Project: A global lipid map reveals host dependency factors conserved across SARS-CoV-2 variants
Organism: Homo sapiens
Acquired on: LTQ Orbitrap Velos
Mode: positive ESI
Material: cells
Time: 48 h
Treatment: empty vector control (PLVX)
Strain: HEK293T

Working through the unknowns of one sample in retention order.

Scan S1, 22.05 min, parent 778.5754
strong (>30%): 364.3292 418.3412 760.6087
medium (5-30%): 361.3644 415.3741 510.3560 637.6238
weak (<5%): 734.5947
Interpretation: Best ion formula, uncertain: C45H81NO7P+. Much of the strong signal is not assigned to this ion.

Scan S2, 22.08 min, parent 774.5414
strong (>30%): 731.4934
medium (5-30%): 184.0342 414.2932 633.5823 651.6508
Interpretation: Best ion formula, uncertain: C43H78NNaO7P+. This scan alone may not settle the call.

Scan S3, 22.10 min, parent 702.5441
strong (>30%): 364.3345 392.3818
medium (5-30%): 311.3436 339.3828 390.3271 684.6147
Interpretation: Best ion formula, uncertain: C39H77NO7P+. This scan alone may not settle the call.

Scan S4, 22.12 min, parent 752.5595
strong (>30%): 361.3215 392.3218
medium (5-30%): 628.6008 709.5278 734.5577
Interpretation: Best ion formula, uncertain: C43H79NO7P+.

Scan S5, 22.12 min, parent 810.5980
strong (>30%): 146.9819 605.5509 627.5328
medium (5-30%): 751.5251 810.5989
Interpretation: Composition C44H86NNaO8P+; not identified further. This scan alone may not settle the call.
Fragment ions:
146.9819: C2H5NaO4P+
605.5509: C39H73O4+
627.5328: C39H72NaO4+
751.5251: C41H77NaO8P+
810.5989: C44H86NNaO8P+ (precursor)

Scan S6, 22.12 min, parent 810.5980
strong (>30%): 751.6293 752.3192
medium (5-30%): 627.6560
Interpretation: Composition C44H86NNaO8P+; not identified further. This scan alone may not settle the call.

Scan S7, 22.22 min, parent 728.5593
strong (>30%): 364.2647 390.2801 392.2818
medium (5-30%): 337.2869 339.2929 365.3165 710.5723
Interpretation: Best ion formula, uncertain: C41H79NO7P+.

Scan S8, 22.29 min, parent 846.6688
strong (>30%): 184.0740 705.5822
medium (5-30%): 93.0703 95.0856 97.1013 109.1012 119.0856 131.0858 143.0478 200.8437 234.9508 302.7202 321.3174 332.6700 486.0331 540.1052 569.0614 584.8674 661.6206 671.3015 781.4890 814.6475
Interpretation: Fragments with one fitting formula: 131.0858 C10H11+, 119.0856 C9H11+, 109.1012 C8H13+, 97.1013 C7H13+, 95.0856 C7H11+, 93.0703 C7H9+.
